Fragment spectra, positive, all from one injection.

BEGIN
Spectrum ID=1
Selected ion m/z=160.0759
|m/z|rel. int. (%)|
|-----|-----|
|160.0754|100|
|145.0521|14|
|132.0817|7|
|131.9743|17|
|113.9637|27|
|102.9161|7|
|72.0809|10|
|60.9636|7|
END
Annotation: The ion is C10H10NO+. Retention time: 149 s.

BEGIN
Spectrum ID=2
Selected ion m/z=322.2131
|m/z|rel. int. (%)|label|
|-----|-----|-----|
|322.2127|100|C17H28N3O3+ precursor|
|272.2645|1||
|237.1596|65|C13H21N2O2+ (C4H7NO lost)|
|175.1187|2||
|166.0862|2||
|157.0968|1||
|152.1069|39|C9H14NO+|
|129.1019|7|C6H13N2O+|
|126.0913|2||
|124.0757|1||
|120.0803|5|C8H10N+|
|112.0869|1||
|98.0600|47|C5H8NO+|
|95.0795|1||
|86.0965|4|C5H12N+|
|72.0810|5|C4H10N+|
|70.0655|6|C4H8N+|
END
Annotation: Likely formula C17H27N3O3 ([M+H]+, ion C17H28N3O3+). Estimated probability 0.71. Retention time: 152 s.

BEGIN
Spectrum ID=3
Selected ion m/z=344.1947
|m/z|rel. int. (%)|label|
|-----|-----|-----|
|344.1935|100|C17H27N3NaO3+ precursor|
|312.0006|5||
|120.0810|6|C8H10N+|
|86.0964|13|C5H12N+|
|72.0809|8|C4H10N+|
|70.0654|11|C4H8N+|
|56.9413|4||
END
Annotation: Tentative composition C17H27N3NaO3+. A better scan would help confirm this. Estimated probability 0.70. Retention time: 152 s.

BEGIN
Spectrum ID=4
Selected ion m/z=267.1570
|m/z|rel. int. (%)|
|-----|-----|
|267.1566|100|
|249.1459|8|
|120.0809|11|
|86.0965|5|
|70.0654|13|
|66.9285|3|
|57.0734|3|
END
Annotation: Mass differences fit H2O to 249.1459. Fragments with one fitting formula: 120.0809 C8H10N+, 86.0965 C5H12N+, 70.0654 C4H8N+. Formula: undetermined. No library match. Retention time: 159 s.

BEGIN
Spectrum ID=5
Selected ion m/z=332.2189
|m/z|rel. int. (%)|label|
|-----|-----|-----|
|251.9916|6||
|243.1161|5||
|201.1241|10|C9H17N2O3+|
|173.1284|100|C8H17N2O2+|
|164.9692|7||
|129.1018|6|C6H13N2O+|
|128.1072|7|C7H14NO+|
|120.0810|18|C8H10N+|
|87.0559|5|C3H7N2O+|
|86.0965|48|C5H12N+|
|84.0807|5|C5H10N+|
|72.0811|11|C4H10N+|
|70.0654|14|C4H8N+|
|60.0450|5|C2H6NO+|
END
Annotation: Tentatively Ser-Ile-Leu, CCC(C)C(NC(=O)C(N)CO)C(=O)NC(CC(C)C)C(=O)O or a related isomer (C15H29N3O5, [M+H]+). Class: Carboxylic acids and derivatives. Estimated probability 0.51. Retention time: 159 s.
Chance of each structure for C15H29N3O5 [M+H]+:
- Ser-Ile-Ile, CCC(C)C(NC(=O)C(NC(=O)C(N)CO)C(C)CC)C(=O)O (16%)
- Ser-Ile-Leu, CCC(C)C(NC(=O)C(N)CO)C(=O)NC(CC(C)C)C(=O)O (10%)
- Ser-Leu-Leu, CC(C)CC(NC(=O)C(CC(C)C)NC(=O)C(N)CO)C(=O)O (4%)
- Ser-Leu-Ile, CCC(C)C(NC(=O)C(CC(C)C)NC(=O)C(N)CO)C(=O)O (4%)
- not listed (66%)

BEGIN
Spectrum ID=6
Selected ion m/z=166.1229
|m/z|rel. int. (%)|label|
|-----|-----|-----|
|166.1225|66|C10H16NO+ precursor|
|142.9671|2||
|140.1791|1||
|138.0549|44||
|131.0491|4||
|127.1094|2||
|124.0869|4||
|121.1017|2||
|120.9801|2||
|120.0808|100|C8H10N+ (C2H6O lost)|
|115.9641|2||
|111.0337|2||
|109.0519|2||
|107.0491|3||
|103.0542|4|C8H7+ (C2H9NO lost)|
|102.9704|2||
|91.0270|1||
|84.9599|8||
|83.0494|2||
|69.9933|1||
|67.0545|4||
END
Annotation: Tentative composition C10H16NO+. A better scan would help confirm this. Estimated probability 0.88. Retention time: 161 s.

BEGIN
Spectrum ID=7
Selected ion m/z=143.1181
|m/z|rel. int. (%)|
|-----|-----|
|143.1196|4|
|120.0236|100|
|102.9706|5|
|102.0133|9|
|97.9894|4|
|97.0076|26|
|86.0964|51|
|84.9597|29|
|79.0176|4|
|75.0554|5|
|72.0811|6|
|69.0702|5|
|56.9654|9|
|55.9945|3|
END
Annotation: Likely formula C7H14N2O ([M+H]+, ion C7H15N2O+). Some main peaks are unassigned, so the spectrum may be mixed. Retention time: 162 s.

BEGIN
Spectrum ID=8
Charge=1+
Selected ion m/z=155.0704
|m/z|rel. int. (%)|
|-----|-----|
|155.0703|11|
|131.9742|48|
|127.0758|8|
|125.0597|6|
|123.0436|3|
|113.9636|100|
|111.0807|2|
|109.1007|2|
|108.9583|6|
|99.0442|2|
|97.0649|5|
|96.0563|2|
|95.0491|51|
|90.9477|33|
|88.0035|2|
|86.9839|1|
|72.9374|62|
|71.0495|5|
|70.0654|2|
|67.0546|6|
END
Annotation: The ion is C8H11O3+. Some main peaks are unassigned, so the spectrum may be mixed. Retention time: 163 s.

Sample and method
Source given for the study: environmental samples
Instrument: Q Exactive
Method: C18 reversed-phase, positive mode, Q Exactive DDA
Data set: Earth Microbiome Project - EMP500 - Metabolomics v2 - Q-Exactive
